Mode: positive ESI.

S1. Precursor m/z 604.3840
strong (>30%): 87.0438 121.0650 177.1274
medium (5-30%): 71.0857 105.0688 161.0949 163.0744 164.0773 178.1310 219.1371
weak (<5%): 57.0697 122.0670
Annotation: [M+NH4]+ of C34H50O8, probably Cc1cc(CCC(=O)OCCOCCOCCOC(=O)CCc2cc(C)c(O)c(C(C)(C)C)c2)cc(C(C)(C)C)c1O. Likely class: Benzene and substituted derivatives. Confidence 0.71. RT = 8.4 min.
Structure candidates for C34H50O8 [M+NH4]+, most likely first: Cc1cc(CCC(=O)OCCOCCOCCOC(=O)CCc2cc(C)c(O)c(C(C)(C)C)c2)cc(C(C)(C)C)c1O (71%); Cc1cc(CCC(=O)OCCOCCOCCOC(=O)CCc2cc(C)c(O)c(C(C)(C)C)c2)cc(CC(C)C)c1O (3%); something else (26%)
Peak formulas, by exact mass: 219.1371 C14H19O2+ (piece *C(=O)CCc1cc(C)c(O)c(C(C)(C)C)c1); 177.1274 C12H17O+ (piece *Cc1cc(C)c(O)c(C(C)(C)C)c1); 163.0744 C10H11O2+; 121.0650 C8H9O+; 87.0438 C4H7O2+; 71.0857 C5H11+; 57.0697 C4H9+ (piece *C(C)(C)C)

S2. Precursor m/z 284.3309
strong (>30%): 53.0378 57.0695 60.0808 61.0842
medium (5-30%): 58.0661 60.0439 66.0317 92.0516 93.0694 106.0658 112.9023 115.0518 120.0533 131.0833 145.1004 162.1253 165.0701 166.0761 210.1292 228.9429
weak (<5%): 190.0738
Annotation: Ion formula C19H42N+; adduct and structure open. RT = 8.4 min

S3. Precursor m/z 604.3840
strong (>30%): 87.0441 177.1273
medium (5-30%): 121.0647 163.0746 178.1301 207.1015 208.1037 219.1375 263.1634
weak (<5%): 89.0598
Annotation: [M+NH4]+ of C34H50O8, probably Cc1cc(CCC(=O)OCCOCCOCCOC(=O)CCc2cc(C)c(O)c(C(C)(C)C)c2)cc(C(C)(C)C)c1O. Likely class: Benzene and substituted derivatives. Confidence 0.83. RT = 8.4 min.
Structure candidates for C34H50O8 [M+NH4]+, most likely first: Cc1cc(CCC(=O)OCCOCCOCCOC(=O)CCc2cc(C)c(O)c(C(C)(C)C)c2)cc(C(C)(C)C)c1O (83%); something else (17%)
Peak formulas, by exact mass: 263.1634 C16H23O3+ (piece *CCOC(=O)CCc1cc(C)c(O)c(C(C)(C)C)c1); 219.1375 C14H19O2+ (piece *C(=O)CCc1cc(C)c(O)c(C(C)(C)C)c1); 207.1015 C12H15O3+; 177.1273 C12H17O+ (piece *Cc1cc(C)c(O)c(C(C)(C)C)c1); 163.0746 C10H11O2+; 121.0647 C8H9O+; 87.0441 C4H7O2+

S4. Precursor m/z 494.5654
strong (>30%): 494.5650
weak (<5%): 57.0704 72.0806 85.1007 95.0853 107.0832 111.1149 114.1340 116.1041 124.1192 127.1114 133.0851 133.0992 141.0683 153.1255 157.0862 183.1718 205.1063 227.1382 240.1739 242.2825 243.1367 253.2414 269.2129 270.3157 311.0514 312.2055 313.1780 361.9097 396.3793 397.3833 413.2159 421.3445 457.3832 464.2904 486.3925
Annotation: Ion formula probably C34H72N+. RT = 8.4 min

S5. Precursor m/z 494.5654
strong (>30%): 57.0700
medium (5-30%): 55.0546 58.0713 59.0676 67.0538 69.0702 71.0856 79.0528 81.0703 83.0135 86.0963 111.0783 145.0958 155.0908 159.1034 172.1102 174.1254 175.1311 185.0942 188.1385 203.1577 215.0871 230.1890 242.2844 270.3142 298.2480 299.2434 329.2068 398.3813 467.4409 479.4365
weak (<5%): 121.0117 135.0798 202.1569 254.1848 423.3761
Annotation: Ion formula probably C34H72N+. Likely class: Organonitrogen compounds. Confidence 0.87. RT = 8.4 min.
Peak formulas, by exact mass: 270.3142 C18H40N+; 242.2844 C16H36N+; 86.0963 C5H12N+; 71.0856 C5H11+; 69.0702 C5H9+; 57.0700 C4H9+; 55.0546 C4H7+

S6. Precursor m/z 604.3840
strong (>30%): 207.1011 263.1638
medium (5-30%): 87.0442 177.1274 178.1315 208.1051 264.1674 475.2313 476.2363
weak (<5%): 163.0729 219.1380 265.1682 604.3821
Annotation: [M+NH4]+ of C34H50O8, probably Cc1cc(CCC(=O)OCCOCCOCCOC(=O)CCc2cc(C)c(O)c(C(C)(C)C)c2)cc(C(C)(C)C)c1O. Likely class: Benzene and substituted derivatives. Confidence 0.73. RT = 8.4 min.
Structure candidates for C34H50O8 [M+NH4]+, most likely first: Cc1cc(CCC(=O)OCCOCCOCCOC(=O)CCc2cc(C)c(O)c(C(C)(C)C)c2)cc(C(C)(C)C)c1O (73%); Cc1cc(O)c(C(C)(C)C)cc1CCC(=O)OCCOCCOCCOC(=O)CCc1cc(C(C)(C)C)c(O)cc1C (5%); something else (22%)
Peak formulas, by exact mass: 604.3821 C34H54NO8+ precursor; 475.2313 C26H35O8+; 263.1638 C16H23O3+ (piece *CCOC(=O)CCc1cc(C)c(O)c(C(C)(C)C)c1); 219.1380 C14H19O2+ (piece *C(=O)CCc1cc(C)c(O)c(C(C)(C)C)c1); 207.1011 C12H15O3+; 177.1274 C12H17O+ (piece *Cc1cc(C)c(O)c(C(C)(C)C)c1); 87.0442 C4H7O2+

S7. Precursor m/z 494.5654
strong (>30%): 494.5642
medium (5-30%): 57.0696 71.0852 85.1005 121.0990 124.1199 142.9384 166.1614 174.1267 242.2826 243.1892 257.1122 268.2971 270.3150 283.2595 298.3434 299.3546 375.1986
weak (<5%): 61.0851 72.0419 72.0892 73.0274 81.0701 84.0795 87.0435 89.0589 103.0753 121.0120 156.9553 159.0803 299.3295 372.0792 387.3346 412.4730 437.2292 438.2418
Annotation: Ion formula C34H72N+; adduct and structure open. RT = 8.4 min

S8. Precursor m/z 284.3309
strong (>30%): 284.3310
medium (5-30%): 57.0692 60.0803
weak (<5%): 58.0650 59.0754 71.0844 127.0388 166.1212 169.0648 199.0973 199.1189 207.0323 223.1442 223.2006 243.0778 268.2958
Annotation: Ion formula C19H42N+; adduct and structure open. RT = 8.5 min

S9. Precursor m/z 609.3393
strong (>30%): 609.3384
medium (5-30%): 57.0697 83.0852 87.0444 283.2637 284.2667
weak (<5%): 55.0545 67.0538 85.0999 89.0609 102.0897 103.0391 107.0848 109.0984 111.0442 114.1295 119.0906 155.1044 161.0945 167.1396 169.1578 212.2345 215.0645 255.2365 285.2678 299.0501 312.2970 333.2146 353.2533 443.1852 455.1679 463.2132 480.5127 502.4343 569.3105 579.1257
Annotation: Ion formula probably C34H50NaO8+. Confidence 0.59. RT = 8.5 min.
Peak formulas, by exact mass: 609.3384 C34H50NaO8+ precursor; 455.1679 C23H28NaO8+; 353.2533 C17H37O7+; 283.2637 C18H35O2+; 169.1578 C11H21O+; 167.1396 C9H20NaO+; 161.0945 C9H14NaO+; 155.1044 C7H16NaO2+; 111.0442 C6H7O2+; 107.0848 C8H11+; 103.0391 C4H7O3+; 87.0444 C4H7O2+; 83.0852 C6H11+; 67.0538 C5H7+; 57.0697 C4H9+; 55.0545 C4H7+

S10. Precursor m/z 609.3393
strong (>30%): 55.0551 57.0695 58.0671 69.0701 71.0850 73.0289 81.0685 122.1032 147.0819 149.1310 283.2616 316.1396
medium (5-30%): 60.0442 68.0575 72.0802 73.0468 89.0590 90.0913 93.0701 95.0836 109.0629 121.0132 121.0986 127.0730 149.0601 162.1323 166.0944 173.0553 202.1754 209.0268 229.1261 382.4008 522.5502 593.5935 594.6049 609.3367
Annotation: Ion formula probably C34H50NaO8+. This scan alone may not settle the call. Confidence 0.78. RT = 8.5 min.
Peak formulas, by exact mass: 609.3367 C34H50NaO8+ precursor; 283.2616 C18H35O2+; 209.0268 C4H10NaO8+; 149.0601 C9H9O2+; 127.0730 C5H12NaO2+; 121.0132 C3H5O5+; 109.0629 C5H10NaO+; 93.0701 C7H9+; 73.0289 C3H5O2+; 71.0850 C5H11+; 69.0701 C5H9+; 57.0695 C4H9+; 55.0551 C4H7+

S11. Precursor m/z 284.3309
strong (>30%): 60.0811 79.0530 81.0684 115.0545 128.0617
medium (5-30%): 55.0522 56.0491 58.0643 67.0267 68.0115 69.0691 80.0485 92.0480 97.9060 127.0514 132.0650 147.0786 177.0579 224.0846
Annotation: Ion formula C19H42N+; adduct and structure open. RT = 8.5 min

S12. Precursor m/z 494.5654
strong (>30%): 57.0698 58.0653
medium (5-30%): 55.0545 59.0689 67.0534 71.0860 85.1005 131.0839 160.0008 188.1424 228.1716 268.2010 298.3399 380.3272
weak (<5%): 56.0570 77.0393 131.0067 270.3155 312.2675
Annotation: Ion formula probably C34H72N+. Likely class: Organonitrogen compounds. Confidence 0.87. RT = 8.5 min.
Peak formulas, by exact mass: 270.3155 C18H40N+; 85.1005 C6H13+; 71.0860 C5H11+; 58.0653 C3H8N+; 57.0698 C4H9+; 55.0545 C4H7+

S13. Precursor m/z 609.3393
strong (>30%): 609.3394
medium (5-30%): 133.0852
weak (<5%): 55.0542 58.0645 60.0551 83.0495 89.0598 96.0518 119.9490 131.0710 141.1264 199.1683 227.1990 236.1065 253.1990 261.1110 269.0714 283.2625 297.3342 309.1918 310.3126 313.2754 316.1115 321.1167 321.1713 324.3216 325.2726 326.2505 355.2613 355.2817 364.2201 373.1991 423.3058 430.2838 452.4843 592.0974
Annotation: Ion formula probably C34H50NaO8+. This scan alone may not settle the call. Confidence 0.78. RT = 8.5 min.
Peak formulas, by exact mass: 609.3394 C34H50NaO8+ precursor; 430.2838 C28H39NaO2+•; 355.2817 C19H40NaO4+; 309.1918 C14H29O7+; 283.2625 C18H35O2+; 199.1683 C12H23O2+; 141.1264 C9H17O+; 131.0710 C6H11O3+; 83.0495 C5H7O+; 55.0542 C4H7+

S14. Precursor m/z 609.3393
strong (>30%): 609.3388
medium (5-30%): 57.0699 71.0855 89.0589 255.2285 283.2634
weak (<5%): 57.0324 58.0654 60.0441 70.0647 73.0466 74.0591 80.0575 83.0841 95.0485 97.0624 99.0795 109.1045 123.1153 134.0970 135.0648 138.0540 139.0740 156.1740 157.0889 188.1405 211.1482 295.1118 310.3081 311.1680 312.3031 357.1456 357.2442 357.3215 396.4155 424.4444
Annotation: Small ions: 156.1740 C10H22N+, 134.0970 C9H12N+, 89.0589 C4H9O2+, 74.0591 C3H8NO+, 71.0855 C5H11+, 70.0647 C4H8N+, 60.0441 C2H6NO+, 58.0654 C3H8N+, 57.0699 C4H9+. RT = 8.5 min

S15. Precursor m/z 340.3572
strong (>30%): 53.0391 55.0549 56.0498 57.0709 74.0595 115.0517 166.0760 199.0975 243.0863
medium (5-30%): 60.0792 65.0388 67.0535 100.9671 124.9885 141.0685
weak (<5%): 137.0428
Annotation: Ion formula probably C22H46NO+. This scan alone may not settle the call. RT = 8.5 min

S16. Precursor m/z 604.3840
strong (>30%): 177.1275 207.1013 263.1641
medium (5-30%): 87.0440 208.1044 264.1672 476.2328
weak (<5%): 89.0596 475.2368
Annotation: [M+NH4]+ of C34H50O8, probably Cc1cc(CCC(=O)OCCOCCOCCOC(=O)CCc2cc(C)c(O)c(C(C)(C)C)c2)cc(C(C)(C)C)c1O. Likely class: Benzene and substituted derivatives. Confidence 0.73. RT = 8.5 min.
Structure candidates for C34H50O8 [M+NH4]+, most likely first: Cc1cc(CCC(=O)OCCOCCOCCOC(=O)CCc2cc(C)c(O)c(C(C)(C)C)c2)cc(C(C)(C)C)c1O (73%); Cc1cc(O)c(C(C)(C)C)cc1CCC(=O)OCCOCCOCCOC(=O)CCc1cc(C(C)(C)C)c(O)cc1C (5%); something else (22%)
Peak formulas, by exact mass: 263.1641 C16H23O3+ (piece *CCOC(=O)CCc1cc(C)c(O)c(C(C)(C)C)c1); 207.1013 C12H15O3+; 177.1275 C12H17O+ (piece *Cc1cc(C)c(O)c(C(C)(C)C)c1); 87.0440 C4H7O2+

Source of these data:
Acquired on: 6545 Q-TOF LC/MS
Study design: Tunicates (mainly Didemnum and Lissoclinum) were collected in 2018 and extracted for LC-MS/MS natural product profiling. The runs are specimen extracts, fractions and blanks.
Method: Agilent 6545 Q-TOF LC/MS
Run type: blank
Data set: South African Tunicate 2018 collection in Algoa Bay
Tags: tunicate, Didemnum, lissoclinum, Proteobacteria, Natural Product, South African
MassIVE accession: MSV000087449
